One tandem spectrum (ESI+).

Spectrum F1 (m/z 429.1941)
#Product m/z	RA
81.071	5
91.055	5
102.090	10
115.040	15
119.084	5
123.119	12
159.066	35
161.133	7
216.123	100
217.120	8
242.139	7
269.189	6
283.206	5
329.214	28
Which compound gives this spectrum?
Small ions: 161.133 C12H17+, 159.066 C7H11O4+, 115.040 C5H7O3+. No confident formula. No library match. tR 3.9 min.

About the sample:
Organism or sample type: Acinonyx jubatus
Mass spectrometer: maXis
Treatment: diet change to new meat diet
Health: healthy
Time: Day 4
Method: C18 positive ESI maXis
Material: feces
Study: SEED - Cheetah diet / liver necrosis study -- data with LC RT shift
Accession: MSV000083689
